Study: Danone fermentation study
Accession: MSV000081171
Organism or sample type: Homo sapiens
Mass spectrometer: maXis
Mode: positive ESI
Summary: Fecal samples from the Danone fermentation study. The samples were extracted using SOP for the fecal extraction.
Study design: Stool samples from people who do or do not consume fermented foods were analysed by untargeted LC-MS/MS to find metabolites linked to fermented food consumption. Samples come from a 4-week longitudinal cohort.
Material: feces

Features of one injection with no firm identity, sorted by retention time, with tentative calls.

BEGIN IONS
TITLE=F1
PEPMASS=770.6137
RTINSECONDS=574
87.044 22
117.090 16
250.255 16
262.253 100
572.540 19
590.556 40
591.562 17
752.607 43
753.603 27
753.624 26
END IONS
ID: C44H84NO9+; most likely C44H83NO9 as [M+H]+. No structure assigned. A better scan would help confirm this. Estimated probability 0.82.

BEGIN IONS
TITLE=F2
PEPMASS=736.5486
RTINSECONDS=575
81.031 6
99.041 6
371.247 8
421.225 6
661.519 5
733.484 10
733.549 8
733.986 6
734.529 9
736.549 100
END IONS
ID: Tentative composition C44H75NNaO6+. Another ion of the same compound would help confirm this.

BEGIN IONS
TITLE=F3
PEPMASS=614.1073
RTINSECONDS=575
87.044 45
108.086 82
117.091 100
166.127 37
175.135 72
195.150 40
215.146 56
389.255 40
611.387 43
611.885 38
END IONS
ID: By mass alone: 117.091 C6H13O2+, 87.044 C4H7O2+. Formula: undetermined. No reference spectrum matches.

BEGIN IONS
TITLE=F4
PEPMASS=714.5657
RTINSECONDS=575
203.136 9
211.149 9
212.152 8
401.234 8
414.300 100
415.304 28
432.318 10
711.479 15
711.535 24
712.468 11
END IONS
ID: Tentative composition C44H76NO6+. Estimated probability 0.59.

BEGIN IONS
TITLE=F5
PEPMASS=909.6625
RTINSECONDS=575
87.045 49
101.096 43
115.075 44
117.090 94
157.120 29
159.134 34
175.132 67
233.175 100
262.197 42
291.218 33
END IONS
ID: By mass alone: 115.075 C6H11O2+, 101.096 C6H13O+, 87.045 C4H7O2+. Formula: undetermined. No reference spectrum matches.

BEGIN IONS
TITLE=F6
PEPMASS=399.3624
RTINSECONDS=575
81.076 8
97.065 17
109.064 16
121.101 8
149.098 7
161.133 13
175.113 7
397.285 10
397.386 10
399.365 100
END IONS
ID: By mass alone: 161.133 C12H17+, 121.101 C9H13+, 97.065 C6H9O+. Formula: undetermined. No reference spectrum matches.

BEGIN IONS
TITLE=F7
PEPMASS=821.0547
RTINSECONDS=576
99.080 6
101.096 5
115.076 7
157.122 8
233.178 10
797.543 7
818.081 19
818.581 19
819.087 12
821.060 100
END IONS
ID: By mass alone: 115.076 C6H11O2+, 101.096 C6H13O+. Formula: undetermined. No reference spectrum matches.

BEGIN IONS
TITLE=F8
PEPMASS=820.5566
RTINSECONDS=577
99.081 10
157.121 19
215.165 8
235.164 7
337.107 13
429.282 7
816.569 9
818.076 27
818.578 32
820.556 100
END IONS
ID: Formula: undetermined. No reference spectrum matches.

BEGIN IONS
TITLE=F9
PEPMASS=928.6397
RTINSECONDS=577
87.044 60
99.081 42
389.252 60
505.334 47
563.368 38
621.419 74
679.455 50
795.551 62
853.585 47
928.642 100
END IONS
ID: By mass alone: 99.081 C6H11O+, 87.044 C4H7O2+. Formula: undetermined. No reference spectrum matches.

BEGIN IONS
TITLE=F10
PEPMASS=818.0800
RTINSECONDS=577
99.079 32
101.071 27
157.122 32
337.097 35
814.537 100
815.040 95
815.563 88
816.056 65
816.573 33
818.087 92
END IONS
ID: By mass alone: 157.122 C9H17O2+, 101.071 C4H9N2O+. Formula: undetermined. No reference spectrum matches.

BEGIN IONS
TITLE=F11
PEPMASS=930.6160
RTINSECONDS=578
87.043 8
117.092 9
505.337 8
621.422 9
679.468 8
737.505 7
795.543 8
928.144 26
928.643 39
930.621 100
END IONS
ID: By mass alone: 117.092 C6H13O2+. Formula: undetermined. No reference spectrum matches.

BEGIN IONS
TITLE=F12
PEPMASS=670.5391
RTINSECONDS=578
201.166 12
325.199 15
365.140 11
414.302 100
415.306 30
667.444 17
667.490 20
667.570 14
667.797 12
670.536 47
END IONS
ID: Tentative composition C42H72NO5+. A better scan would help confirm this.

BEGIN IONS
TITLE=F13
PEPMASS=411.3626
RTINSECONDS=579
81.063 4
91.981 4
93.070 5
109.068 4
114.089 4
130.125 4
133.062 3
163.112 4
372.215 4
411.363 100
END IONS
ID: Composition C29H47O+; not identified further. A better scan would help confirm this.

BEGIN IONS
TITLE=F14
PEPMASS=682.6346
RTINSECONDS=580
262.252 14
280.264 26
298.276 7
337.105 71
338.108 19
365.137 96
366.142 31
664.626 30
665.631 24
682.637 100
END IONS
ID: Neutral losses: H2O to 664.626. Composition C42H84NO5+; not identified further.

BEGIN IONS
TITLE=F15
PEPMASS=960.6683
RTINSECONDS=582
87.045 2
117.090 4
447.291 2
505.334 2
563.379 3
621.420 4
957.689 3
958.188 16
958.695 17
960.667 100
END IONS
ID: By mass alone: 87.045 C4H7O2+. Formula: undetermined. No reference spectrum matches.
